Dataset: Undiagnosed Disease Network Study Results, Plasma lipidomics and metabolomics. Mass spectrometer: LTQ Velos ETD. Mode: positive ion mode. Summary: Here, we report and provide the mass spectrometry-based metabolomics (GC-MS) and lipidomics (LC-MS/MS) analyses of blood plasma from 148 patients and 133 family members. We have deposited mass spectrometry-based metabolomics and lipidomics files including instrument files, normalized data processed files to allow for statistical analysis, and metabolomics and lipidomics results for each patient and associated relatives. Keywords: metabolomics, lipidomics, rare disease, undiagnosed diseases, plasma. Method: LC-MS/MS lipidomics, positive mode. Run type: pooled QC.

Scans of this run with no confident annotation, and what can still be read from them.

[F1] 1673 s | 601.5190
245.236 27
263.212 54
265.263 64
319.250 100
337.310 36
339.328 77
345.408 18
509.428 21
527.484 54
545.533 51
Ion formula probably C39H69O4+. A better scan would help confirm this.

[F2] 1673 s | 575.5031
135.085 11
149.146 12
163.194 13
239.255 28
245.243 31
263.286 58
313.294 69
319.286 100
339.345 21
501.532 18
Ion formula C37H67O4+; adduct and structure open. A better scan would help confirm this.

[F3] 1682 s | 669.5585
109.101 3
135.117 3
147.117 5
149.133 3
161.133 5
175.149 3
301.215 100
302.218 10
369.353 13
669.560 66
Tentatively the lipid CE 18:3 (C45H74O2, [M+Na]+).
Peaks:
669.560 C45H74NaO2+ precursor
369.353 C27H45+
301.215 C18H30NaO2+
161.133 C12H17+
147.117 C11H15+

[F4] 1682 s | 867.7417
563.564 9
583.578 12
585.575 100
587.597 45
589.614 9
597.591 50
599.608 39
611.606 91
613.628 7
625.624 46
Ion formula C54H100NaO6+; adduct and structure open. A better scan would help confirm this.

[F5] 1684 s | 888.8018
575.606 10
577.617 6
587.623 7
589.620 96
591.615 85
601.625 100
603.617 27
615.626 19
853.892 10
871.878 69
Ion formula C56H106NO6+; adduct and structure open. A better scan would help confirm this.

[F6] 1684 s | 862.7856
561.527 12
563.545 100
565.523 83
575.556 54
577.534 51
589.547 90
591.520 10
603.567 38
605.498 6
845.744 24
Ion formula C54H104NO6+; adduct and structure open. A better scan would help confirm this.

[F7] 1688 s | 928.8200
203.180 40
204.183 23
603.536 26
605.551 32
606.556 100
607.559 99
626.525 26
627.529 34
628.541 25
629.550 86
Ion formula probably C59H108NO6+. Class: Glycerolipids. What was isolated is the M+2 isotope of that ion.

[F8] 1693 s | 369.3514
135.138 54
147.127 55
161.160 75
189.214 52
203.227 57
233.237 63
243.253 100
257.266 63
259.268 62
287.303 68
Ion formula probably C27H45+. A better scan would help confirm this. Much of the strong signal is not assigned to this ion.

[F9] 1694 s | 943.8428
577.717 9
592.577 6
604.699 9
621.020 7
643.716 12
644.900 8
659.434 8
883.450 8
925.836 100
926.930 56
Ion formula probably C59H111N2O6+. Another ion of the same compound would help confirm this.
Peaks:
925.836 C59H109N2O5+ loss of H2O
643.716 C46H91+

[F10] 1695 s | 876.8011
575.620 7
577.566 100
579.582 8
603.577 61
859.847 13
Ion formula C55H106NO6+; adduct and structure open. A better scan would help confirm this.

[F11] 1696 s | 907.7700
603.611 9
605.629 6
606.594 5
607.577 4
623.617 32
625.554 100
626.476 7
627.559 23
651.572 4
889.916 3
Ion formula probably C57H104NaO6+.
Peaks:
623.617 C44H79O+
603.611 C41H79O2+

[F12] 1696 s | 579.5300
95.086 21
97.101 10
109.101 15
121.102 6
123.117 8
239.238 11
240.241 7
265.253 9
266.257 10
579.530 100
By mass alone: 123.117 C9H15+, 121.102 C9H13+, 109.101 C8H13+, 97.101 C7H13+, 95.086 C7H11+. Formula: undetermined. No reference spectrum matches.

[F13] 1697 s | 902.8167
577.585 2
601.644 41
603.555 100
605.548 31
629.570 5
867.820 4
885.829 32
Ion formula probably C57H108NO6+.

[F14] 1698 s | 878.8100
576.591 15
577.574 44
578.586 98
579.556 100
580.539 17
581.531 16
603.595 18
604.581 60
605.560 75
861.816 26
Ion formula C55H106NO6+; adduct and structure open. What was isolated is the M+2 isotope of that ion.

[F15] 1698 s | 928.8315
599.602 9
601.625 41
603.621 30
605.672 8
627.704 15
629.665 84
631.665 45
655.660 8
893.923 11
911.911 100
Ion formula C59H110NO6+; adduct and structure open. A better scan would help confirm this.
